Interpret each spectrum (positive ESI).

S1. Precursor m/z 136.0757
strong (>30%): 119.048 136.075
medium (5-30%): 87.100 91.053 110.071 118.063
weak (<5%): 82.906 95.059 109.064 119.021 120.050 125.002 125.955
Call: The ion is C8H10NO+. A better scan would help confirm this. tR 0.5 min.

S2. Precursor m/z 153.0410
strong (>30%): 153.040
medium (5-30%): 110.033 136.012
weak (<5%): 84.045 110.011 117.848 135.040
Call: [M+H]+ of C5H4N4O2; best candidate, uncertain: Oxypurinol, O=c1nc2[nH][nH]cc-2c(=O)[nH]1. tR 0.5 min.

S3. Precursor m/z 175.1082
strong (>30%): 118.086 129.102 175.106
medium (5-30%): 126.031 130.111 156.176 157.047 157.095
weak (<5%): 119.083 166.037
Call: Tentatively Gly-Val, CC(C)C(NC(=O)CN)C(=O)O or a related isomer (C7H14N2O3, [M+H]+). Likely class: Carboxylic acids and derivatives. Estimated probability 0.60. tR 0.6 min.
Possible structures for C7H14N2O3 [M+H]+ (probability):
  Gly-Val, CC(C)C(NC(=O)CN)C(=O)O, p=0.60
  other, p=0.40
Peak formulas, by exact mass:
  175.106 precursor
  129.102 C6H13N2O+ loss of CH2O2
  118.086 C5H12NO2+ loss of C2H3NO

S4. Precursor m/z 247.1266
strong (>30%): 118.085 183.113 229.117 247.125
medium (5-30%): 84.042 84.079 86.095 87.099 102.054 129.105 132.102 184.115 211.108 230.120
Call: Small ions: 132.102 C6H14NO2+, 118.085 C5H12NO2+, 102.054 C4H8NO2+, 86.095 C5H12N+. No confident formula. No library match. tR 0.7 min.

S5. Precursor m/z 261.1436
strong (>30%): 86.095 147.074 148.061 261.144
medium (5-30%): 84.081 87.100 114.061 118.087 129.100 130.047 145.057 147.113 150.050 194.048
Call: Ion formula probably C11H21N2O5+. tR 0.8 min.

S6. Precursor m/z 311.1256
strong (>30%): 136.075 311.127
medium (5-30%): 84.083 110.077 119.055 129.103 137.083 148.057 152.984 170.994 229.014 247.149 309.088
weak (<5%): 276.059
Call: [M+H]+ of C14H18N2O6; best candidate, uncertain: Glutamyltyrosine, NC(CCC(=O)NC(Cc1ccc(O)cc1)C(=O)O)C(=O)O. A better scan would help confirm this. Estimated probability 0.60. tR 0.9 min.
Possible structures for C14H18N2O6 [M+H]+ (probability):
  Glutamyltyrosine, NC(CCC(=O)NC(Cc1ccc(O)cc1)C(=O)O)C(=O)O, p=0.60
  alpha-Glutamyl-Tyrosine, NC(CCC(=O)O)C(=O)NC(Cc1ccc(O)cc1)C(=O)O, p=0.03
  other, p=0.37
Peak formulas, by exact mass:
  137.083 C8H11NO+•
  136.075 C8H10NO+

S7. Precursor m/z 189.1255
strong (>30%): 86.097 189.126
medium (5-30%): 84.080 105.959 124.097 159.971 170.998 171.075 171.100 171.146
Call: Small ions: 86.097 C5H12N+. No confident formula. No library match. tR 0.9 min.

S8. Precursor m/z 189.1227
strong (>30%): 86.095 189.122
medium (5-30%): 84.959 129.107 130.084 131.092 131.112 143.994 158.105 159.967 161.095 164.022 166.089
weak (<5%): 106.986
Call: Ion formula probably C8H17N2O3+. A better scan would help confirm this. tR 1.0 min.

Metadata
Source: Homo sapiens
Mass spectrometer: maXis impact HD
Method: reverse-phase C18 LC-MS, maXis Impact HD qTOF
Extract: 90% ethanol-water
Material: stool (fecal swab)
Dataset: American Gut Phase 1 - Metabolomics
